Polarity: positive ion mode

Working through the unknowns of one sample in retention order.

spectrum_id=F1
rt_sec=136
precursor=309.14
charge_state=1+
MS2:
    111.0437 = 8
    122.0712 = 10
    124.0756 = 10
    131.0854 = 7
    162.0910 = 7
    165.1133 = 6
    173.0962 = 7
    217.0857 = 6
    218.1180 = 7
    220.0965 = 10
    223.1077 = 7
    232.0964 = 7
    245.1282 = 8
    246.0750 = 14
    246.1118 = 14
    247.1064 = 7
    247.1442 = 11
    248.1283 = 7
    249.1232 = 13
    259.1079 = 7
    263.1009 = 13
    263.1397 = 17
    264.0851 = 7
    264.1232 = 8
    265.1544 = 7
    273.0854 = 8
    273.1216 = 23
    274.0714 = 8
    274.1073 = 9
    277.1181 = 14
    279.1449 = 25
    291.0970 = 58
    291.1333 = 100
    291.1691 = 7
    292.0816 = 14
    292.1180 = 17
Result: Small ions: 131.0854 C10H11+, 124.0756 C7H10NO+, 111.0437 C6H7O2+.

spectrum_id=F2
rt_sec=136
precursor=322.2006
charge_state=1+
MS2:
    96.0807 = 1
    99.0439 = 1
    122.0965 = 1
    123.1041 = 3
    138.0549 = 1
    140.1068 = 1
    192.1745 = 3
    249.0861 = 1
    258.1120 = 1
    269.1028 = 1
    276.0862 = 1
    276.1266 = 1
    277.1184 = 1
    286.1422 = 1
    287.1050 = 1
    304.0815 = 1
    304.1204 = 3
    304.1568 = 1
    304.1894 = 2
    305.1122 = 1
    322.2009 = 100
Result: Small ions: 140.1068 C8H14NO+, 138.0549 C7H8NO2+, 122.0965 C8H12N+, 99.0439 C5H7O2+, 96.0807 C6H10N+.

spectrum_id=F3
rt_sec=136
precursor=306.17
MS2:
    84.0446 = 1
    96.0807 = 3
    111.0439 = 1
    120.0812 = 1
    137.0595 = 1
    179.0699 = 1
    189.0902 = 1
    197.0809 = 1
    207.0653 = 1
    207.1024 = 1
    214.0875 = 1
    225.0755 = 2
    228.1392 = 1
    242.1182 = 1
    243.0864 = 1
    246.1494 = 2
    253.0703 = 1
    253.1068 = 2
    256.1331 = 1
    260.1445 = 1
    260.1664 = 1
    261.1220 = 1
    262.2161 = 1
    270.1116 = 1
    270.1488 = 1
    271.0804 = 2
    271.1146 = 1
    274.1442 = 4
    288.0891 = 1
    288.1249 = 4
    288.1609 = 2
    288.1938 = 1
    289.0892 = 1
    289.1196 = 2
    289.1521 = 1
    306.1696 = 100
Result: Small ions: 120.0812 C8H10N+, 111.0439 C6H7O2+, 96.0807 C6H10N+, 84.0446 C4H6NO+.

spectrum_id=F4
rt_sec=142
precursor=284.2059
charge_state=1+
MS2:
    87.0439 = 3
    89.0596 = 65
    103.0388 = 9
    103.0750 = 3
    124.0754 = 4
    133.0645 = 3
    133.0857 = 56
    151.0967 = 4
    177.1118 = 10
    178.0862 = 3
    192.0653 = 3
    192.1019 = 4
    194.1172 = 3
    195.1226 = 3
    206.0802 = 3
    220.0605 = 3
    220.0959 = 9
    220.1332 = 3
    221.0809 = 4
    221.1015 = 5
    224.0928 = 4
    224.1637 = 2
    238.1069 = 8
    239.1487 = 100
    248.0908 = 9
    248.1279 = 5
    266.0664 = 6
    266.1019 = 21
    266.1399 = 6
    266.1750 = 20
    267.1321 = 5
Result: Not annotated.

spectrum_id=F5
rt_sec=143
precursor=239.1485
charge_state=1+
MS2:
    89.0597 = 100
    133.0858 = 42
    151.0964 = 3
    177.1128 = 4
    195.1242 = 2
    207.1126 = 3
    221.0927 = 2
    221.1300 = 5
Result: Small ions: 89.0597 C4H9O2+. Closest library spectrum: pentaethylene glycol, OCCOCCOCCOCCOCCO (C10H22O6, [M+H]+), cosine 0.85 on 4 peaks; too weak to name it.

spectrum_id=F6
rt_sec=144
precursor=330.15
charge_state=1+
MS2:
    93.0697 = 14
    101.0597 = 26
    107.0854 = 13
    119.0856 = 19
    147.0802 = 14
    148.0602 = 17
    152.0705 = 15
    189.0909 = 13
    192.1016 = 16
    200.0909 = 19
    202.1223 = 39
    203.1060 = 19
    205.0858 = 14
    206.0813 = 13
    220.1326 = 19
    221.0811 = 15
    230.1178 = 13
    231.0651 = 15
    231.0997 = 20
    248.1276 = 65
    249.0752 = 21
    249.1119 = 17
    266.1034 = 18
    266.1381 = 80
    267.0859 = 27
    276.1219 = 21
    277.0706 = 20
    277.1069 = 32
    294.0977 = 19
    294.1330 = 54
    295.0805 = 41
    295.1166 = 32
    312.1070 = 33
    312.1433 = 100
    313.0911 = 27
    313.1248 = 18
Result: Small ions: 152.0705 C8H10NO2+, 148.0602 C5H10NO4+, 119.0856 C9H11+, 107.0854 C8H11+, 101.0597 C5H9O2+, 93.0697 C7H9+.

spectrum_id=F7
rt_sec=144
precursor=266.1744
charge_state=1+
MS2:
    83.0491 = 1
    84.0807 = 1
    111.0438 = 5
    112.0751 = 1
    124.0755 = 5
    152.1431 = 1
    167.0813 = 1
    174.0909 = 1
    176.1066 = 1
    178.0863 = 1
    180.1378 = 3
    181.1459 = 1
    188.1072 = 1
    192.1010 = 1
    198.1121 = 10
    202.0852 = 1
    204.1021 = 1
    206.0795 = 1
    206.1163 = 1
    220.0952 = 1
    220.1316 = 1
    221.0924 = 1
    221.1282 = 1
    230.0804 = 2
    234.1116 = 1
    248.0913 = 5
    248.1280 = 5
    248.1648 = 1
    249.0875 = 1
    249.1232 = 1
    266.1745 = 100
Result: Small ions: 152.1431 C10H18N+, 124.0755 C7H10NO+, 111.0438 C6H7O2+, 84.0807 C5H10N+, 83.0491 C5H7O+.

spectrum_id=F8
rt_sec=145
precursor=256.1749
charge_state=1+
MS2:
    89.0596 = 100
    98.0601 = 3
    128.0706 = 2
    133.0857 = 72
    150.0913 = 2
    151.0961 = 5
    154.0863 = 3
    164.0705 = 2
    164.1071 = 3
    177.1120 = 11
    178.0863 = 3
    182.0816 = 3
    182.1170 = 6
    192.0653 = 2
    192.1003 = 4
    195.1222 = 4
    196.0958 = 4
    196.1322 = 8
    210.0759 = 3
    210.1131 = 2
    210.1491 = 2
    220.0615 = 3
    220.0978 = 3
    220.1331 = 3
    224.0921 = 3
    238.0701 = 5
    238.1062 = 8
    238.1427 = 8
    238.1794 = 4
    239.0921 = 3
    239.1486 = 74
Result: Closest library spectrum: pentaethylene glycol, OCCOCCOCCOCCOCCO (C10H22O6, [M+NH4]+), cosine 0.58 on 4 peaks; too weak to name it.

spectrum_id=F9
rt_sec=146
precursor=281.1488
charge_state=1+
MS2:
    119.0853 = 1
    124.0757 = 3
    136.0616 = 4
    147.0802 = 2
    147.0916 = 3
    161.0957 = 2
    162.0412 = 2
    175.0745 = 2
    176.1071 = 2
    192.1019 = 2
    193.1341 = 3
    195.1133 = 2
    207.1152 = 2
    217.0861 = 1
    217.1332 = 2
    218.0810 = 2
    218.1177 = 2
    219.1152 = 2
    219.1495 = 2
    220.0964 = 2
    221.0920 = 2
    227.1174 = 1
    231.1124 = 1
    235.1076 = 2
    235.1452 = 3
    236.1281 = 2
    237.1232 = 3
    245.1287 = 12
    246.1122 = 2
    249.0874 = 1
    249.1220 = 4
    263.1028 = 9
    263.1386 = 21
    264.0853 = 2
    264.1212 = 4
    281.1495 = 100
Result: Small ions: 162.0412 C6H4N5O+, 147.0916 C9H11N2+, 136.0616 C5H6N5+, 124.0757 C7H10NO+, 119.0853 C9H11+.

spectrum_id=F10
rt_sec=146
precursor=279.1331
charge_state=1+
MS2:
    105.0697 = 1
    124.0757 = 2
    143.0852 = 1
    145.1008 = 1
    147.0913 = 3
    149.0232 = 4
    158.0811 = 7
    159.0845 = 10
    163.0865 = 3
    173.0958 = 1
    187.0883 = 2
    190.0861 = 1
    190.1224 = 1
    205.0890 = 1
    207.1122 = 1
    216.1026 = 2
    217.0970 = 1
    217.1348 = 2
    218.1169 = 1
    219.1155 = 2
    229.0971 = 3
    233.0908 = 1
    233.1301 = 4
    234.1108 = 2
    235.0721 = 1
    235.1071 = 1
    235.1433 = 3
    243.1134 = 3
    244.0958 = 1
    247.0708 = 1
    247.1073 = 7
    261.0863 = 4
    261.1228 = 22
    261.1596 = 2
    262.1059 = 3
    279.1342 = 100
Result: Small ions: 158.0811 C7H12NO3+, 147.0913 C9H11N2+, 124.0757 C7H10NO+.

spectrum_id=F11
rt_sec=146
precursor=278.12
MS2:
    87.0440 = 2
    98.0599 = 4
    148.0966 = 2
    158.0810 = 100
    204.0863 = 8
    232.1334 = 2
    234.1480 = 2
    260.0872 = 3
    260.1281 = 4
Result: Not annotated.

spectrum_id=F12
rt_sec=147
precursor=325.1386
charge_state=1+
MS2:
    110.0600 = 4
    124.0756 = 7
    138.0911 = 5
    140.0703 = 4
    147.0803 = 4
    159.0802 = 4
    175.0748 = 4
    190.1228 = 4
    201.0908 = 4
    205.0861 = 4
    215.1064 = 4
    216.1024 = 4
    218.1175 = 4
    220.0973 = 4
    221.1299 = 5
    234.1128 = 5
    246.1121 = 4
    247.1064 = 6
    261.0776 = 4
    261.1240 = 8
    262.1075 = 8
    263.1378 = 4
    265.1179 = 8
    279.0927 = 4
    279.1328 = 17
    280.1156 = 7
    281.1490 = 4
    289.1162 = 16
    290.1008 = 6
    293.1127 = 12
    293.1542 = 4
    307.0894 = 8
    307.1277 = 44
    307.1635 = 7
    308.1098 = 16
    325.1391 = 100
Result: Small ions: 140.0703 C7H10NO2+, 138.0911 C8H12NO+, 124.0756 C7H10NO+, 110.0600 C6H8NO+.

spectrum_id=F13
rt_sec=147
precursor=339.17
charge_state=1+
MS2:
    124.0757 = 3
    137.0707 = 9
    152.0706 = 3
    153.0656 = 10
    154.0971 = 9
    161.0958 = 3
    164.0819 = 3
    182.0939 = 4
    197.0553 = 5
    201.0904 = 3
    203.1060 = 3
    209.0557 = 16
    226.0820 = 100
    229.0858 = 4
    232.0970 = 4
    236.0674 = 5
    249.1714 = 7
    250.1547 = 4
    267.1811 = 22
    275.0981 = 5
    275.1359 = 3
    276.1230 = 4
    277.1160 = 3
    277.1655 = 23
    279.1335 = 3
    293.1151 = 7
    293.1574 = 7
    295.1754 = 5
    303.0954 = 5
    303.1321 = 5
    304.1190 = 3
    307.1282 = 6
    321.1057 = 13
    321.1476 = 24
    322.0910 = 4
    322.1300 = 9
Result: Small ions: 154.0971 C7H12N3O+, 153.0656 C7H9N2O2+, 137.0707 C7H9N2O+.

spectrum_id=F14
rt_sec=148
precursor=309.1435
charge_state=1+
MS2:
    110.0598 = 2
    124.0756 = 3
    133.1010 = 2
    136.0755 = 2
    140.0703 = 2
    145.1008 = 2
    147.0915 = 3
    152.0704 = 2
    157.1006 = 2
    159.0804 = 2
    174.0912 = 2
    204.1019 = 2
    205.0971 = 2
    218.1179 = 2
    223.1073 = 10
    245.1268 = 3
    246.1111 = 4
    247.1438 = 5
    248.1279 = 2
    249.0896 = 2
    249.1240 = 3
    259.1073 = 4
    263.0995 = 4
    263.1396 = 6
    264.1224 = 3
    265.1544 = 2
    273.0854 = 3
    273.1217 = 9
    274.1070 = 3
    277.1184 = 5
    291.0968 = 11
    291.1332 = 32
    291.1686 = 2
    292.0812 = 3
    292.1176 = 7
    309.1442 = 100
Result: Small ions: 152.0704 C8H10NO2+, 147.0915 C9H11N2+, 140.0703 C7H10NO2+, 136.0755 C8H10NO+, 124.0756 C7H10NO+, 110.0598 C6H8NO+.

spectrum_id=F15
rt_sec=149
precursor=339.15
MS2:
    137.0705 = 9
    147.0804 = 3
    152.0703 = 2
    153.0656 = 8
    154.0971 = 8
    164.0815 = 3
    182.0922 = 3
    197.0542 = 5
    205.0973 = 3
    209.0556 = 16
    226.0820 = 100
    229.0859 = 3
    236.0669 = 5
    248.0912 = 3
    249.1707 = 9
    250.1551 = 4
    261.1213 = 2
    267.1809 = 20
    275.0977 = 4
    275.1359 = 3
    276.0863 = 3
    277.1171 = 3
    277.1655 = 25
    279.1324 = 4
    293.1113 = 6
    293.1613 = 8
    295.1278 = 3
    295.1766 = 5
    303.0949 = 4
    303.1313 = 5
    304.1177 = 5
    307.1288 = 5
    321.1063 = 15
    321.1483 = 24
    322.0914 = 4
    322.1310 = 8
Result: Small ions: 154.0971 C7H12N3O+, 153.0656 C7H9N2O2+, 137.0705 C7H9N2O+.

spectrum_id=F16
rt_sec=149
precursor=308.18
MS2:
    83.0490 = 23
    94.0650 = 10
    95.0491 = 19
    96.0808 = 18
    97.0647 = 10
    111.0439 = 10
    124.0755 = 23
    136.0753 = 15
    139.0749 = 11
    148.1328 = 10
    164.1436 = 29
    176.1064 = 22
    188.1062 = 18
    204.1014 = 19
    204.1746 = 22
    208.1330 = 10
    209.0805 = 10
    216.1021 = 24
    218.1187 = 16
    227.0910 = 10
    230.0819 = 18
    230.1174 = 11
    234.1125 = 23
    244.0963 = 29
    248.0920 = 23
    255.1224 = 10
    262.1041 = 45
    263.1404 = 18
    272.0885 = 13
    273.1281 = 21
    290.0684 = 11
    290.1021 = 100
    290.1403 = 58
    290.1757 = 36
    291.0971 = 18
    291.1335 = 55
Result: Small ions: 164.1436 C11H18N+, 148.1328 C7H18NO2+, 136.0753 C8H10NO+, 124.0755 C7H10NO+, 97.0647 C6H9O+, 96.0808 C6H10N+, 95.0491 C6H7O+, 94.0650 C6H8N+, 83.0490 C5H7O+.
